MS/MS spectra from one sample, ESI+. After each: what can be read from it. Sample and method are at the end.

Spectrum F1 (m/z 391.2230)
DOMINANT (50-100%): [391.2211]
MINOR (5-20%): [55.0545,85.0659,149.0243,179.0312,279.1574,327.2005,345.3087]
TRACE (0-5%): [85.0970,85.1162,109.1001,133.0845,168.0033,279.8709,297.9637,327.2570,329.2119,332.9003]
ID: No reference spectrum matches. No confident formula. RT 17.0 min.

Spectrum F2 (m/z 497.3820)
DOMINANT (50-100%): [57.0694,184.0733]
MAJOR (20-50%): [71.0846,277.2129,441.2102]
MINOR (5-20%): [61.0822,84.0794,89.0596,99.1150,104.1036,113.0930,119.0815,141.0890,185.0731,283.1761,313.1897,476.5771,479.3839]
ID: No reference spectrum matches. No confident formula. RT 17.0 min.

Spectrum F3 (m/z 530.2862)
DOMINANT (50-100%): [103.0390 [C4H7O3+],133.0994,389.2664 [C24H37O4+]]
MAJOR (20-50%): [57.0328 [C3H5O+],149.0967,157.0478 [C7H9O4+],203.1785 [C15H23+]]
MINOR (5-20%): [67.0543 [C5H7+],81.0694 [C6H9+],85.0634 [C5H9O+],104.0426,135.1157 [C10H15+],149.1291,171.1032 [C12H13N+•],189.1126,225.1087,244.0583,269.2274]
ID: Tentative composition C26H45NO8P+. RT 17.2 min.

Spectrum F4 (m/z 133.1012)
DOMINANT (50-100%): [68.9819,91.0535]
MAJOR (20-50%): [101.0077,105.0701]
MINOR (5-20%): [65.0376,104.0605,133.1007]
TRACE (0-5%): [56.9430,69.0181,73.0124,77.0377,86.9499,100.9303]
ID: Tentative composition C10H13+. May be an in-source fragment. Some main peaks are unassigned, so the spectrum may be mixed. RT 17.1 min.

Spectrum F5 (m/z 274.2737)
DOMINANT (50-100%): [274.2735 [precursor]]
MAJOR (20-50%): [106.0863 [C4H12NO2+],256.2637 [C16H34NO+ (H2O lost)]]
MINOR (5-20%): [57.0681,60.0805 [C3H10N+],109.0985,192.9328]
TRACE (0-5%): [67.0548 [C5H7+],70.0626,81.0697 [C6H9+],88.0720,98.0660,180.9391,184.9347,197.0516,211.0385,211.0600,230.2413]
ID: C16H36NO2+; most likely C16H35NO2 as [M+H]+. No structure assigned. RT 16.9 min.
Possible structures (probability): Lauryldiethanolamine, CCCCCCCCCCCCN(CCO)CCO as [M+H]+: 0.29 | Palmitic acid, CCCCCCCCCCCCCCCC(=O)O as [M+NH4]+: 0.05 | not listed: 0.66

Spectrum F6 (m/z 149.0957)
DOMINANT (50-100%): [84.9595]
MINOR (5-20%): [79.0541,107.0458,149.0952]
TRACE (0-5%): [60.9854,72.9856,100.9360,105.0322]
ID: Tentative composition C10H13O+. May be an in-source fragment. Some main peaks are unassigned, so the spectrum may be mixed. RT 17.1 min.

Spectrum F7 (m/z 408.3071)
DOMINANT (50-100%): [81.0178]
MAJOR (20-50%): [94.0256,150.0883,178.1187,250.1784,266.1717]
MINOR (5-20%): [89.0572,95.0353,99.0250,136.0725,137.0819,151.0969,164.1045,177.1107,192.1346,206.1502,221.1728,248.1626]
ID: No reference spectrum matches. Tentative formulas, best first: C24H42NO4+ (score 0.26, explains 73%). RT 17.2 min.

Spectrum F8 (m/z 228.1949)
DOMINANT (50-100%): [95.0855 [C7H11+],109.1000 [C8H13+]]
MAJOR (20-50%): [81.0696 [C6H9+],83.0843 [C6H11+],93.0684,97.0993,111.0812,175.1489]
MINOR (5-20%): [67.0542 [C5H7+],71.0844 [C5H11+],79.0524,119.0835,125.0965,127.0734,134.1068,135.1145,151.1111 [C10H15O+ (C3H11NO lost)],173.1318]
ID: Tentative composition C13H26NO2+. The call may need more than this one scan. RT 17.2 min.

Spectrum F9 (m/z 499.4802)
DOMINANT (50-100%): [242.2470 [C15H32NO+],499.4794 [precursor]]
MINOR (5-20%): [57.0685,88.0759 [C4H10NO+],133.0825,157.0277,277.1019]
TRACE (0-5%): [58.0438,89.0571,100.9639,193.0829,226.9494,243.2496,257.1191,292.2372,335.1868,472.2495,481.4591]
ID: Tentative composition C30H63N2O3+. RT 16.9 min.
Possible structures for C30H62N2O3 [M+H]+ (probability): CC(C)(C)COCCCOC1CN(C(C)(C)CCC(C)(C)CCCCOCCCNC(C)(C)C)C1: 0.14 | not listed: 0.86

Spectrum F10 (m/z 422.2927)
DOMINANT (50-100%): [376.2861 [C20H42NO3S+ (CH2O2 lost)]]
MAJOR (20-50%): [422.2939 [precursor]]
TRACE (0-5%): [85.0981,113.0426,121.0990,186.2148,199.2005,213.0440,227.1987 [C14H27O2+],237.0717,266.2890,279.2492,377.2842,390.2940]
ID: Tentative composition C21H44NO5S+. Likely class: Carboxylic acids and derivatives. RT 17.0 min.

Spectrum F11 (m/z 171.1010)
DOMINANT (50-100%): [57.0702 [C4H9+],85.0273 [C4H5O2+ (C5H10O lost)]]
MAJOR (20-50%): [55.0161,55.0543 [C4H7+],57.0324 [C3H5O+],67.0534 [C5H7+],79.0513,83.0832,101.0225 [C4H5O3+ (C5H10 lost)]]
MINOR (5-20%): [65.0391 [C5H5+],71.0087,74.9300,79.0623,85.0651 [C5H9O+ (C4H6O2 lost)],91.0514,103.0727,109.0624,136.0835]
ID: C9H15O3+; most likely C9H14O3 as [M+H]+. No structure assigned. RT 17.1 min.

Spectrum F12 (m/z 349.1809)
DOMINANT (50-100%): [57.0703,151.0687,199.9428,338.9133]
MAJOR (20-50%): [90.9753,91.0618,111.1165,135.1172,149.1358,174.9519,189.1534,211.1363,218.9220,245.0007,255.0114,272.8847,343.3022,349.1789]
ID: Tentative composition C20H29O3S+. Some main peaks are unassigned, so the spectrum may be mixed. RT 17.0 min.

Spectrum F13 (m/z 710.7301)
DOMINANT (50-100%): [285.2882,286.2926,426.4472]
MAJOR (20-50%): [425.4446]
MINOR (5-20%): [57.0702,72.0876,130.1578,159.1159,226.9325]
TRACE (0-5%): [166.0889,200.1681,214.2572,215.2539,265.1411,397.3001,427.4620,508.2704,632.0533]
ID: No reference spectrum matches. No confident formula. RT 17.2 min.

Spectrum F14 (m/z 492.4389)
DOMINANT (50-100%): [107.0495 [C7H7O+],149.0589 [C9H9O2+]]
MAJOR (20-50%): [163.1100 [C11H15O+],167.0695 [C9H11O3+]]
MINOR (5-20%): [57.0704 [C4H9+],85.0975,87.0972,95.0837,104.1043,121.0631,209.1054,210.1127 [C11H16NO3+],239.1267,261.1439,360.3239 [C24H42NO+],363.1709,419.2313]
TRACE (0-5%): [397.8346]
ID: [M+NH4]+ of C31H54O3; a weak lead is octadecyl 3-(3-tert-butyl-4-hydroxyphenyl)propanoate, CCCCCCCCCCCCCCCCCCOC(=O)CCc1ccc(O)c(C(C)(C)C)c1 or something close to it. Likely class: Fatty Acyls. RT 16.9 min.
Possible structures for C31H54O3 [M+NH4]+ (probability): octadecyl 3-(3-tert-butyl-4-hydroxyphenyl)propanoate, CCCCCCCCCCCCCCCCCCOC(=O)CCc1ccc(O)c(C(C)(C)C)c1: 0.63 | tetradecyl 3-(3,5-ditert-butyl-4-hydroxyphenyl)propanoate, CCCCCCCCCCCCCCOC(=O)CCc1cc(C(C)(C)C)c(O)c(C(C)(C)C)c1: 0.04 | not listed: 0.33

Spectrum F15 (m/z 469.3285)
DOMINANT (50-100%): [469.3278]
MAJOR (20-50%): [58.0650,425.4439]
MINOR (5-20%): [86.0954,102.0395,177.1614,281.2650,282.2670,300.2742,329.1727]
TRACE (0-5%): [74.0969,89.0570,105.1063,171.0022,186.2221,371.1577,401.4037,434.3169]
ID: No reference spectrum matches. No confident formula. RT 16.9 min.

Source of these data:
Organism or sample type: Mus musculus
Instrument: 6545 Q-TOF LC/MS
Study design: Bronchoalveolar lavage fluid from mice with or without induced acute respiratory distress syndrome was analysed by untargeted metabolomics. ARDS mice were treated with engineered extracellular vesicles carrying IL-10 or IL-4, and compared with sham-treated and LPS-only mice and with healthy controls.
Latitude and longitude as deposited: 40.00 N, 83.02 W
Material: bronchoalveolar lavage fluid
Health: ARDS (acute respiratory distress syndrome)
Treatment: IL-4 engineered extracellular vesicles
Extract: chloroform-methanol-water (1:3:1)
Dataset: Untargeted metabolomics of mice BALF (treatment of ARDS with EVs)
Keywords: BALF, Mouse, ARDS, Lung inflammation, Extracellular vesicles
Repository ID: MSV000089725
